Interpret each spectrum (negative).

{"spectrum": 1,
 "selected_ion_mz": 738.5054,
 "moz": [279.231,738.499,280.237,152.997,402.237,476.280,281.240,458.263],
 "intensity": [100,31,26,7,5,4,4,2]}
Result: C41H73NO8P-; most likely C41H74NO8P as [M-H]-. No structure assigned. Likely class: Glycerophospholipids. Elutes at 208 s. Collision energy 20.
Annotated peaks: 738.499 precursor; 476.280 C23H43NO7P-; 279.231 C18H31O2-; 152.997 C3H6O5P-

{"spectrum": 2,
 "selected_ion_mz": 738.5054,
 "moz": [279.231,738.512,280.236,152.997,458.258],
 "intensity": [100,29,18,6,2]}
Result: C41H73NO8P-; most likely C41H74NO8P as [M-H]-. No structure assigned. Elutes at 208 s. Collision energy 20.
Annotated peaks: 738.512 precursor; 279.231 C18H31O2-; 152.997 C3H6O5P-

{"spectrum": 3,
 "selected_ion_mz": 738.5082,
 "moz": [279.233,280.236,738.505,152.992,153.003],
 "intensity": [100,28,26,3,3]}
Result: C41H73NO8P-; most likely C41H74NO8P as [M-H]-. No structure assigned. Elutes at 209 s. Collision energy 20.
Annotated peaks: 738.505 precursor; 279.233 C18H31O2-

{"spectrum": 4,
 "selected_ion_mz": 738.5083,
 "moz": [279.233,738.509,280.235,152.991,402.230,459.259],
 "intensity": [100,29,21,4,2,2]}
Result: C41H73NO8P-; most likely C41H74NO8P as [M-H]-. No structure assigned. Likely class: Glycerophospholipids. Elutes at 210 s. Collision energy 20.
Annotated peaks: 738.509 precursor; 279.233 C18H31O2-

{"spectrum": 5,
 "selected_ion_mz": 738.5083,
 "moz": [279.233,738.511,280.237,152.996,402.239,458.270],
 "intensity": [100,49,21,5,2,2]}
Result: C41H73NO8P-; most likely C41H74NO8P as [M-H]-. No structure assigned. Likely class: Glycerophospholipids. Elutes at 210 s. Collision energy 20.
Annotated peaks: 738.511 precursor; 279.233 C18H31O2-; 152.996 C3H6O5P-

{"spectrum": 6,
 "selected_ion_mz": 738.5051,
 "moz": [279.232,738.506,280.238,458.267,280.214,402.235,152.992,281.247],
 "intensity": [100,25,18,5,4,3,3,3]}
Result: C41H73NO8P-; most likely C41H74NO8P as [M-H]-. No structure assigned. Elutes at 210 s. Collision energy 20.
Annotated peaks: 738.506 precursor; 458.267 C23H41NO6P-; 280.214 C13H30NO5-; 279.232 C18H31O2-

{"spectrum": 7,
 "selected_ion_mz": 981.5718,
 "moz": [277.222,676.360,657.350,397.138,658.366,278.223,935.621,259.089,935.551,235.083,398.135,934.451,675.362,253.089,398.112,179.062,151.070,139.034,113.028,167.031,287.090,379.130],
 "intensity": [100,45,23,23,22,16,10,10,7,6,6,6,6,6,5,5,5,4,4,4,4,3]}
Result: Ion formula probably C52H86O15P-. Elutes at 213 s. Collision energy 20.

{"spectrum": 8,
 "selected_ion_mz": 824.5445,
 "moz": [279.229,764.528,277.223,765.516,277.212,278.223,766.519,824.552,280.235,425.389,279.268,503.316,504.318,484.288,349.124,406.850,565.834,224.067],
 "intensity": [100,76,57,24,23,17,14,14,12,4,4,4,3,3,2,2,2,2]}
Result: The ion is C45H79NO10P-. Elutes at 231 s. Collision energy 20.

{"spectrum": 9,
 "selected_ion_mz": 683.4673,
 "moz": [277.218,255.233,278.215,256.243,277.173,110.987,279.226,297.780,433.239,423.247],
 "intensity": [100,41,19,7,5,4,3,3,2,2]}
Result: C38H68O8P-; most likely C38H69O8P as [M-H]-. No structure assigned. Likely class: Glycerophospholipids. Elutes at 231 s. Collision energy 20.
Annotated peaks: 277.218 C18H29O2-; 255.233 C16H31O2-
Ranked candidates for C38H69O8P [M-H]-: CCC=CCC=CCC=CCCCCCCCC(=O)OC(COC(=O)CCCCCCCCCCCCCCC)COP(=O)(O)OC (0.28); CCC=CCC=CCC=CCCCCCCCC(=O)OCC(COP(=O)(O)OC)OC(=O)CCCCCCCCCCCCCCC (in silico) (0.04); other (0.68)

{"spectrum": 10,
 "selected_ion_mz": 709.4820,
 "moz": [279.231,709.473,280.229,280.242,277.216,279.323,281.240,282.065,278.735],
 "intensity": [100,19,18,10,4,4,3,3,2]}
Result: Tentatively CCCCCC=CCC=CCCCCCCCC(=O)OCC(COP(=O)(O)OC)OC(=O)CCCCCCCC=CCC=CCCCCC or a related isomer (C40H71O8P, [M-H]-). Elutes at 235 s. Collision energy 20.
Annotated peaks: 709.473 precursor; 279.231 C18H31O2-
Ranked candidates for C40H71O8P [M-H]-: CCCCC=CCC=CCCCCCCCC(=O)OCC(COP(=O)(O)OCC)OC(=O)CCCCCCCC=CCC=CCCCCC (0.06); CCCCCC=CCC=CCCCCCCCC(=O)OCC(COP(=O)(O)OC)OC(=O)CCCCCCCC=CCC=CCCCCC (0.06); CCCC=CCC=CCCCCCCCC(=O)OCC(COP(=O)(O)OCCC)OC(=O)CCCCCCCC=CCC=CCCCCC (0.04); other (0.84)

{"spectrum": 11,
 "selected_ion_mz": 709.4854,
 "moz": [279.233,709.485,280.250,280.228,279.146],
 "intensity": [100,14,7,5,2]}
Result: Tentatively CCCCCC=CCC=CCCCCCCCC(=O)OCC(COP(=O)(O)OC)OC(=O)CCCCCCCC=CCC=CCCCCC or a related isomer (C40H71O8P, [M-H]-). Elutes at 236 s. Collision energy 20.
Annotated peaks: 709.485 precursor; 279.233 C18H31O2-
Ranked candidates for C40H71O8P [M-H]-: CCCCC=CCC=CCCCCCCCC(=O)OCC(COP(=O)(O)OCC)OC(=O)CCCCCCCC=CCC=CCCCCC (0.06); CCCCCC=CCC=CCCCCCCCC(=O)OCC(COP(=O)(O)OC)OC(=O)CCCCCCCC=CCC=CCCCCC (0.06); CCCC=CCC=CCCCCCCCC(=O)OCC(COP(=O)(O)OCCC)OC(=O)CCCCCCCC=CCC=CCCCCC (0.04); other (0.84)

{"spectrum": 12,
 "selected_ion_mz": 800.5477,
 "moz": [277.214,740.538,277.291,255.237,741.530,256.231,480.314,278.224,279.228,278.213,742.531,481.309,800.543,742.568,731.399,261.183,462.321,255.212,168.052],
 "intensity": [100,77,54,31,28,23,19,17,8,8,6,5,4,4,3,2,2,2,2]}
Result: C43H79NO10P-; most likely C42H78NO8P as [M+HCOO]-. No structure assigned. Likely class: Glycerophospholipids. A better scan would help confirm this. Elutes at 241 s. Collision energy 20.
Annotated peaks: 800.543 precursor; 481.309 C27H46O5P-; 278.213 C17H28NO2-; 277.291 C20H37-; 277.214 C18H29O2-; 256.231 C15H30NO2-

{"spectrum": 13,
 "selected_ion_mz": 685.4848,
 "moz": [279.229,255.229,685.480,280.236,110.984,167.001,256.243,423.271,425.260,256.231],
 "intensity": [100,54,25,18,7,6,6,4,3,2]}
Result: The ion is C38H70O8P-. A better scan would help confirm this. Much of the strong signal is not assigned to this ion. Elutes at 246 s. Collision energy 20.

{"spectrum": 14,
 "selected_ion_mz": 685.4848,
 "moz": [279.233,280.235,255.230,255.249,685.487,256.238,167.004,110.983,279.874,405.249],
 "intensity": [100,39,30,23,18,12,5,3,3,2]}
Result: Tentatively CCCCCCCC=CCCCCCCCC(=O)OCC(COP(=O)(O)OC)OC(=O)CCCCCCCC=CCCCCCCC or a related isomer (C38H71O8P, [M-H]-). Elutes at 246 s. Collision energy 20.
Annotated peaks: 685.487 precursor; 279.233 C18H31O2-; 255.230 C16H31O2-
Ranked candidates for C38H71O8P [M-H]-: CCCCCC=CCC=CCCCCCCCC(=O)OCC(COP(=O)(O)OC)OC(=O)CCCCCCCCCCCCCCC (in silico) (0.13); CCCCCCC=CCCCCCCCC(=O)OCC(COP(=O)(O)OC)OC(=O)CCCCCCCC=CCCCCCCCC (0.11); CCCCCCCC=CCCCCCCCC(=O)OCC(COP(=O)(O)OC)OC(=O)CCCCCCCC=CCCCCCCC (0.04); other (0.72)

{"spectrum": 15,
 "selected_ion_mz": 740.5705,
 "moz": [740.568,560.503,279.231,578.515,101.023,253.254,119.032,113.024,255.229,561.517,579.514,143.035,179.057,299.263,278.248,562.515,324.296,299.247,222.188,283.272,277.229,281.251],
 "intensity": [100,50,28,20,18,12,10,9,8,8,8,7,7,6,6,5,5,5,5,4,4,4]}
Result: A weak lead: HexCer 36:2;O3, C42H79NO9, [M-H]-. Another ion of the same compound would help confirm this. Elutes at 247 s. Collision energy 20.
Annotated peaks: 740.568 precursor; 579.514 C40H67O2-; 578.515 C36H68NO4-; 562.515 C36H68NO3-; 560.503 C36H66NO3-; 281.251 C18H33O2-; 279.231 C18H31O2-; 278.248 C18H32NO-; 253.254 C17H33O-; 222.188 C14H24NO-; 179.057 C6H11O6-; 143.035 C6H7O4-; 113.024 C5H5O3-; 101.023 C4H5O3-

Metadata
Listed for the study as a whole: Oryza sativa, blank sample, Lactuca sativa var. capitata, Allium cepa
Instrument: Waters Xevo G2 Q-Tof
Run details: organism: Zingiber officinale; tissue: rhizome
Study: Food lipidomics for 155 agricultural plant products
